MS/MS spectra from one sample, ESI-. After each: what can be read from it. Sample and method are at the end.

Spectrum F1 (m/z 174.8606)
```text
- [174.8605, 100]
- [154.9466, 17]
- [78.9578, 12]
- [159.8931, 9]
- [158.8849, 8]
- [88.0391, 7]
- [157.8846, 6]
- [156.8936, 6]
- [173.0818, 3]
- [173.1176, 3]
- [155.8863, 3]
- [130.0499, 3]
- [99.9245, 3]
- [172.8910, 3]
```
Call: Reads as inorganic or metal-containing ion. tR 925 s. Energy setting: 24.

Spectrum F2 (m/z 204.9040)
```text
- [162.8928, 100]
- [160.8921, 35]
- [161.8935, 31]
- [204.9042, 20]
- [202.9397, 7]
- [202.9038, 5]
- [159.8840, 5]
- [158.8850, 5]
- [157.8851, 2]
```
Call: Reads as inorganic or metal-containing ion. The spectrum may be mixed. tR 925 s. Energy setting: 24.

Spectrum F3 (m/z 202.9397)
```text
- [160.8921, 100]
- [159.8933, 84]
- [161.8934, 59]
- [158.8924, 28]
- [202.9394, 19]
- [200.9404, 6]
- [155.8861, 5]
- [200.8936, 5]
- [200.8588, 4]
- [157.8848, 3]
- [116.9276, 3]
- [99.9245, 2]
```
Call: Reads as inorganic or metal-containing ion. The spectrum may be mixed. tR 926 s. Energy setting: 24.

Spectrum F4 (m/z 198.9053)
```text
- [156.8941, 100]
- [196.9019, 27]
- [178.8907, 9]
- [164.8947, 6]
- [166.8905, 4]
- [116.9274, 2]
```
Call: Reads as inorganic or metal-containing ion. The spectrum may be mixed. tR 926 s. Energy setting: 24.

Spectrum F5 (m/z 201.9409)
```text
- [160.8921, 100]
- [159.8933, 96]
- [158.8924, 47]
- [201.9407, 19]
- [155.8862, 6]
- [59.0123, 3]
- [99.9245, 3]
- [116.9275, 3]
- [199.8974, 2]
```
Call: Reads as inorganic or metal-containing ion. The spectrum may be mixed. tR 926 s. Energy setting: 24.

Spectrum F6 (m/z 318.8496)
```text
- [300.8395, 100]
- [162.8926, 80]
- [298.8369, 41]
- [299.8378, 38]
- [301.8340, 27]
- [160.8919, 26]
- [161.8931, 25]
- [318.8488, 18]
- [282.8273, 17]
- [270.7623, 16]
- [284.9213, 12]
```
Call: Reads as inorganic or metal-containing ion. tR 926 s. Energy setting: 24.

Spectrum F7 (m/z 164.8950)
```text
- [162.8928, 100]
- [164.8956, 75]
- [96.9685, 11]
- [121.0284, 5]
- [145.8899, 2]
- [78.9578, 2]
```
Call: Reads as inorganic or metal-containing ion. tR 927 s. Energy setting: 24.

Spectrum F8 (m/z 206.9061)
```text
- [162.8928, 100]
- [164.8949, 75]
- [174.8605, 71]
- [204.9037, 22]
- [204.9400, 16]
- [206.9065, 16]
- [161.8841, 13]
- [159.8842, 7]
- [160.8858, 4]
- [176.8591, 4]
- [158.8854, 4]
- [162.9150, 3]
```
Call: Reads as inorganic or metal-containing ion. The spectrum may be mixed. tR 928 s. Energy setting: 24.

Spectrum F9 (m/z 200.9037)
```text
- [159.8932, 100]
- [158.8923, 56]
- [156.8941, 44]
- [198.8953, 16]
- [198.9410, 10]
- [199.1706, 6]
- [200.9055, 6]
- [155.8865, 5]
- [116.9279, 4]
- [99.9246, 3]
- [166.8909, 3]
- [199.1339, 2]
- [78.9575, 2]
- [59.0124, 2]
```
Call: Reads as inorganic or metal-containing ion. The spectrum may be mixed. tR 928 s. Energy setting: 24.

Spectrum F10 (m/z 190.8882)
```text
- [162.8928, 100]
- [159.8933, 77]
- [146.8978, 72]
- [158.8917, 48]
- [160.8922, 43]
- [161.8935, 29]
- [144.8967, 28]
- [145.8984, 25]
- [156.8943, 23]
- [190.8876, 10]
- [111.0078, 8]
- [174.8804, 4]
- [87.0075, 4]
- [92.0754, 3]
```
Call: Reads as inorganic or metal-containing ion. tR 928 s. Energy setting: 24.

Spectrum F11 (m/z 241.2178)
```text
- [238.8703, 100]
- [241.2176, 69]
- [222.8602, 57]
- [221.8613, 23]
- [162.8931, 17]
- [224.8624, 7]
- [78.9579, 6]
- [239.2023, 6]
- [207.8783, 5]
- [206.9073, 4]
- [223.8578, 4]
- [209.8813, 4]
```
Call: Reads as inorganic or metal-containing ion. The spectrum may be mixed. tR 928 s. Energy setting: 24.

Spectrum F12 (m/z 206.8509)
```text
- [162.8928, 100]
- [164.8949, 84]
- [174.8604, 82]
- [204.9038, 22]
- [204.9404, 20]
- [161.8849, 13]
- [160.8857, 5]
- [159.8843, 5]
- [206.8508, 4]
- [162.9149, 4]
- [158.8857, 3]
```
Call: Reads as inorganic or metal-containing ion. The spectrum may be mixed. tR 929 s. Energy setting: 24.

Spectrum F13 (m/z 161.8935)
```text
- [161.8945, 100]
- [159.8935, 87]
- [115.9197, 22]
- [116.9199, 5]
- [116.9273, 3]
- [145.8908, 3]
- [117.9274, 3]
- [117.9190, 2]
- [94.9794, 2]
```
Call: Reads as inorganic or metal-containing ion. tR 929 s. Energy setting: 24.

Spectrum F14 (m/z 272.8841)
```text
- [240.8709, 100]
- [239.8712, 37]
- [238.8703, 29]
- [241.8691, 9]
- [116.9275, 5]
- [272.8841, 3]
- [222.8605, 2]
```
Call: Reads as inorganic or metal-containing ion. The spectrum may be mixed. tR 929 s. Energy setting: 24.

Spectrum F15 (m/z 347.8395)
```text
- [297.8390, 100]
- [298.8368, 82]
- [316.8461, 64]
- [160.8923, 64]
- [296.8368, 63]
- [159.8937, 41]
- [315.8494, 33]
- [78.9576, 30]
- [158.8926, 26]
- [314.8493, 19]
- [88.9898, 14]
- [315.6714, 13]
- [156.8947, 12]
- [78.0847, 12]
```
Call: Reads as inorganic or metal-containing ion. tR 929 s. Energy setting: 24.

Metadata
Organism: Homo sapiens
Acquired on: Thermo Q Exactive Orbitrap
Preparation in this study: Cells extracted with cold methanol (2e6 cells/mL), 30 min at -20C, clarified by centrifugation. Reversed-phase UPLC HSS T3, Q Exactive Orbitrap, top10 DDA, positive and negative modes; LipidSearch.
Study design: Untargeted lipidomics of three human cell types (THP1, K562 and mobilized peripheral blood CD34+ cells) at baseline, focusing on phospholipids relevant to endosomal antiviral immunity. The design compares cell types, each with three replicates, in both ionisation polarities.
Material: cultured cells
Strain: mobilized peripheral blood CD34+ cells
Sample: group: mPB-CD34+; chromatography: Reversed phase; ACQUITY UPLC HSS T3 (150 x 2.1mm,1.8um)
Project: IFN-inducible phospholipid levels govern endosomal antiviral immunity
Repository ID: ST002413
